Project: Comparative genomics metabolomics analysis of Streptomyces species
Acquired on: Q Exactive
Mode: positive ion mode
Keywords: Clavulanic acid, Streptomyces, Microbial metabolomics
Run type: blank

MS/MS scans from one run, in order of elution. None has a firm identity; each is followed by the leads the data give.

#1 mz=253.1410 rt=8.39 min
70.066 17
86.097 33
109.101 18 C8H13+ loss of C4H9NaO4
195.099 361 C9H16NaO3+ loss of C3H6O
212.146 25
253.141 999 C12H22NaO4+ precursor
Assignment: The ion is C12H22NaO4+. A better scan would help confirm this. (p = 0.91)

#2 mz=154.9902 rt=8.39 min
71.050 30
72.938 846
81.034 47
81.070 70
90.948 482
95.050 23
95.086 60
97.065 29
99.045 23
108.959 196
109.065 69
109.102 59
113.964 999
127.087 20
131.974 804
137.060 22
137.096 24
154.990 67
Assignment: Reads as inorganic or metal-containing ion. (p = 0.80)

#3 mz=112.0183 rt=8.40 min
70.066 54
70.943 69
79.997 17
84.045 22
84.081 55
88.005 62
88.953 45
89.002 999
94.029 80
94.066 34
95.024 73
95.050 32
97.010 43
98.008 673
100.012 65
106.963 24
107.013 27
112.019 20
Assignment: Formula: undetermined. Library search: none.

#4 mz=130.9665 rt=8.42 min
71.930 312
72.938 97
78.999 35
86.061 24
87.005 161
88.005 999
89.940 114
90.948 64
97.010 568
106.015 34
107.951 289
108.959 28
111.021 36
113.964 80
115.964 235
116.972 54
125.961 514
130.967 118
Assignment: Probably not a sample metabolite as such: iron adduct ion, FeC2H5NO2+. (p = 0.97)

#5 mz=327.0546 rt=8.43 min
159.067 22
176.028 12
252.046 14
253.054 27
265.054 160 C14H9N4S+ loss of CH2O3
281.049 163 C14H9N4OS+ loss of CH2O2
285.044 19
309.044 700 C15H9N4O2S+ loss of H2O
327.055 999 C15H11N4O3S+ precursor
Assignment: Tentative composition C15H11N4O3S+. (p = 0.63)

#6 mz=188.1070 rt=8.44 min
91.055 23 C7H7+ loss of C5H7NO
96.996 29
117.057 20
118.065 32 C8H8N+ loss of C4H6O
128.062 26
128.071 32
130.065 147 C9H8N+ loss of C3H6O
132.081 18 C9H10N+ loss of C3H4O
133.052 21
144.081 73 C10H10N+ loss of C2H4O
145.089 78 C10H11N+•
146.060 47 C9H8NO+ loss of C3H6
160.075 55 C10H10NO+ loss of C2H4
160.112 50 C11H14N+ loss of CO
165.021 380
170.062 19
173.083 82 C11H11NO+•
188.107 999 C12H14NO+ precursor
Assignment: The ion is C12H14NO+. (p = 0.96)

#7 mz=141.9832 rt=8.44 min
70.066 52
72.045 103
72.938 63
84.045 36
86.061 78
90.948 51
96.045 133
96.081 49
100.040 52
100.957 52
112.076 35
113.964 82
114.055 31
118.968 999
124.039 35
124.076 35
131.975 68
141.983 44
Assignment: Probably not a sample metabolite as such: chromium adduct ion, CrC2H6N2O2+. (p = 0.60)

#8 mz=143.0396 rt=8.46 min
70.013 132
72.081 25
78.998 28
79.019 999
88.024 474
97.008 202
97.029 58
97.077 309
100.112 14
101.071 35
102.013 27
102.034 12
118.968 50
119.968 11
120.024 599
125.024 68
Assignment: Formula: undetermined. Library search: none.

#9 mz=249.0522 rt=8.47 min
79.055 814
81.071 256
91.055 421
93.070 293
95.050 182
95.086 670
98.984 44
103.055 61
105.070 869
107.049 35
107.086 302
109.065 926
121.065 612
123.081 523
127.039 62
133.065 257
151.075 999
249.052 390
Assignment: Mass differences fit H3PO4 to 151.075. Ranked ion formulas (unconfirmed): C9H14O6P+, score 0.62. If right, neutral C9H13O6P, [M+H]+. If C9H14O6P+: assigned ions: 151.075 C9H11O2+, 133.065 C9H9O+, 127.039 C6H7O3+, 123.081 C8H11O+, 121.065 C8H9O+, 109.065 C7H9O+, 107.086 C8H11+, 105.070 C8H9+, 103.055 C8H7+, 98.984 H4O4P+, 95.086 C7H11+, 95.050 C6H7O+, 93.070 C7H9+, 91.055 C7H7+, 81.071 C6H9+, 79.055 C6H7+. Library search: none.

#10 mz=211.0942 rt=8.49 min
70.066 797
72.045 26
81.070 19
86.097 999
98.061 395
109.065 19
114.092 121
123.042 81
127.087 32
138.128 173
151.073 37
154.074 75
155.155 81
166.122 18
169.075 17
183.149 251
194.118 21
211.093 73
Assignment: Formula: undetermined. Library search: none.

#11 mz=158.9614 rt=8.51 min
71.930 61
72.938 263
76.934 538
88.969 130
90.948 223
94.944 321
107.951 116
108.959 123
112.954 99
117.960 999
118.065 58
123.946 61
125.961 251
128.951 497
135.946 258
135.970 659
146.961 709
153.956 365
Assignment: Reads as inorganic or metal-containing ion. (p = 0.80)

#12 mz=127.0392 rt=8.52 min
71.050 49 C4H7O+ loss of C2O2
79.055 17
81.034 112 C5H5O+ loss of CH2O2
81.070 62
84.016 19
84.045 13
84.960 32
85.029 14 C4H5O2+ loss of C2H2O
85.052 69
85.065 18
85.964 12
96.008 10
99.045 30 C5H7O2+ loss of CO
102.971 10
109.029 214 C6H5O2+ loss of H2O
109.065 41
110.024 25
127.039 999 C6H7O3+ precursor
Assignment: Tentative composition C6H7O3+. A better scan would help confirm this. (p = 0.89)

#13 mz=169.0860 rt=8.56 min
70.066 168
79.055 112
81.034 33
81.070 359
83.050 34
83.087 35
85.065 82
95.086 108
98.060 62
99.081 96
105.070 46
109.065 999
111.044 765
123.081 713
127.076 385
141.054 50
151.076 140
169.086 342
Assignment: Mass differences fit H2O to 151.076, C2H2O to 127.076, CH2O2 to 123.081, C2H4O2 to 109.065. Small ions: 127.076 C7H11O2+, 123.081 C8H11O+, 111.044 C6H7O2+, 109.065 C7H9O+, 99.081 C6H11O+, 98.060 C5H8NO+, 95.086 C7H11+, 85.065 C5H9O+, 81.070 C6H9+, 79.055 C6H7+. Formula: undetermined. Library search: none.

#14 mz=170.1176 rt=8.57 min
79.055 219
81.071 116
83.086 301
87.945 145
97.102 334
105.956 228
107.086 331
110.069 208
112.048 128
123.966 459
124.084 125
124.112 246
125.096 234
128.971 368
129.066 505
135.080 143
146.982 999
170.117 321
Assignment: Ion C9H16NO2+, likely [M+H]+ of C9H15NO2; structure open. Much of the strong signal is not assigned to this ion.

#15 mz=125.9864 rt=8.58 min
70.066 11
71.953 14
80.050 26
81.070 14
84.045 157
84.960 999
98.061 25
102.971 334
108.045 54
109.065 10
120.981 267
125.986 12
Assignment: Probably not a sample metabolite as such: calcium adduct ion, CaC3H4NO2+. (p = 0.65)

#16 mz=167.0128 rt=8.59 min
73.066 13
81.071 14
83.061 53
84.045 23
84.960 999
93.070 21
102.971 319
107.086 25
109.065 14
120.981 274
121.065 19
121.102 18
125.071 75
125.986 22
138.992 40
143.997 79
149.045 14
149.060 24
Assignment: Reads as inorganic or metal-containing ion. (p = 0.80)

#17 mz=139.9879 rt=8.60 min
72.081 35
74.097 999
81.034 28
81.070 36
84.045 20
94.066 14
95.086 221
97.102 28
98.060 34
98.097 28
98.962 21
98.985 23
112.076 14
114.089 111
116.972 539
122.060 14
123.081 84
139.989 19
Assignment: Reads as inorganic or metal-containing ion. A better scan would help confirm this. (p = 0.78)

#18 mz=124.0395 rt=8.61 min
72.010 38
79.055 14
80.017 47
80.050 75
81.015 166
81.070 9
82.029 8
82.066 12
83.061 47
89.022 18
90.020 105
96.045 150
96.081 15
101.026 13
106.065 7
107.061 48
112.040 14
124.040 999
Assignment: Ion C6H6NO2+, likely [M+H]+ of C6H5NO2; structure open.

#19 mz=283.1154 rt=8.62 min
93.070 93 C7H9+ loss of C5H11NaO6
139.073 228 C6H12NaO2+ loss of C6H8O4
209.079 646 C9H14NaO4+ loss of C3H6O2
219.000 92
220.264 80
268.791 79
283.115 999 C12H20NaO6+ precursor
Assignment: Ion C12H20NaO6+, likely [M+Na]+ of C12H20O6; structure open. (p = 0.74).
Candidates for C12H20O6 [M+Na]+, with the chance of each: 1,2,3-tripropanoylglycerol, CCC(=O)OCC(COC(=O)CC)OC(=O)CC: 49% | not listed: 51%

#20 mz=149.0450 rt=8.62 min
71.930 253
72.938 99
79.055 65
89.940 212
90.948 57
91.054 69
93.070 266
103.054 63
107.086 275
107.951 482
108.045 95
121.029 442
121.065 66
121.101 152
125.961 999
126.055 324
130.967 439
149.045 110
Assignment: Small ions: 126.055 C6H8NO2+, 79.055 C6H7+. Formula: undetermined. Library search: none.

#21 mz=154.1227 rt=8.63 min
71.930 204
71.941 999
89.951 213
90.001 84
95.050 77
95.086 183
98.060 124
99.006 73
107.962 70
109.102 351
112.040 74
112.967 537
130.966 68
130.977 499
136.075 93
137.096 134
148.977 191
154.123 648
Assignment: Tentative composition C9H16NO+. Much of the strong signal is not assigned to this ion.

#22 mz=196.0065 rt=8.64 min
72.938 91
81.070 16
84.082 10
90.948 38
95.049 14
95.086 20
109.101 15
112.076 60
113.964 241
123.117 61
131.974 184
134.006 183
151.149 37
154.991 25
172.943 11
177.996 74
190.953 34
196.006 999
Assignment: Mass differences fit H2O to 177.996. Formula: undetermined. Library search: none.

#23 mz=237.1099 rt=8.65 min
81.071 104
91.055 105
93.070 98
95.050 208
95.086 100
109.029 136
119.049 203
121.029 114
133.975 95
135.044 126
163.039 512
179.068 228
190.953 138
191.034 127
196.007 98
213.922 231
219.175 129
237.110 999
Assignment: Tentative composition C11H18NaO4+. Another ion of the same compound would help confirm this.

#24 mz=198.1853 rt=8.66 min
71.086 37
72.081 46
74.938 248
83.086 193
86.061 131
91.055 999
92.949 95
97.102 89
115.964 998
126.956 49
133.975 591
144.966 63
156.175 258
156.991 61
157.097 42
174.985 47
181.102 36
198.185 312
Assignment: Tentative composition C12H24NO+. The call may need more than this one scan.

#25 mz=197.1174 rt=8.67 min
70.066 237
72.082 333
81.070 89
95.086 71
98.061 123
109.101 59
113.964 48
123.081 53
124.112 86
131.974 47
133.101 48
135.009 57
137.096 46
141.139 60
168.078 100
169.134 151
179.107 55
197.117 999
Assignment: Mass differences fit H2O to 179.107, C2H4O2 to 137.096, CH2O2 + H2O to 133.101. Small ions: 137.096 C9H13O+, 133.101 C10H13+, 124.112 C8H14N+, 123.081 C8H11O+, 109.101 C8H13+, 81.070 C6H9+. Formula: undetermined. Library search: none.
